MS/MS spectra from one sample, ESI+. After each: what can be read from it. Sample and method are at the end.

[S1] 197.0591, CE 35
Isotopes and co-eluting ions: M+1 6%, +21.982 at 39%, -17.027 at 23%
42.0337/9 C2H4N+ (loss of C3H9NO4S)
44.0494/17 C2H6N+ (loss of C3H7NO4S)
56.0493/12 C3H6N+ (loss of C2H7NO4S)
70.0649/43 C4H8N+ (loss of CH5NO4S)
70.9580/7
72.0442/100 C3H6NO+ (loss of C2H7NO3S)
108.0112/8 C2H6NO2S+ (loss of C3H7NO2)
129.8511/6
177.1736/7
180.0323/28 C5H10NO4S+ (loss of NH3)
Call: Tentative composition C5H13N2O4S+. Retention time: 666 s.

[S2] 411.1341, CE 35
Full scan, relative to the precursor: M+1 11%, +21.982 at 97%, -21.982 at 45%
59.0603/4
217.0616/100 C6H14N2NaO3S+ (loss of C6H14N2O3S)
Call: Likely 2-piperazin-1-ylethanesulfonic acid, O=S(=O)(O)CCN1CCNCC1 (C6H14N2O3S, [2M+Na]+). Likely class: Diazinanes. Another ion of the same compound would help confirm this. Retention time: 688 s.

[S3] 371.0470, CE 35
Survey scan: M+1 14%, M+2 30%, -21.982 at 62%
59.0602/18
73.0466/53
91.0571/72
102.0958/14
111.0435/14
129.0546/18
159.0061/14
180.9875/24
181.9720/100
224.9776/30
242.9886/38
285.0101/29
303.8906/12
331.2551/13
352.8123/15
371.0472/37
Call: Small ions: 129.0546 C6H9O3+, 111.0435 C6H7O2+, 59.0602 C2H7N2+. Retention time: 715 s.

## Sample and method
Species: Homo sapiens
Mass spectrometer: Thermo Orbitrap Fusion Lumos Tribrid
Method: HILIC positive mode
Health: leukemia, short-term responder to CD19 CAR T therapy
Treatment: rapamycin (mTOR inhibitor)
Material: CAR-T cells
Sample: outcome: Short term responders
Study: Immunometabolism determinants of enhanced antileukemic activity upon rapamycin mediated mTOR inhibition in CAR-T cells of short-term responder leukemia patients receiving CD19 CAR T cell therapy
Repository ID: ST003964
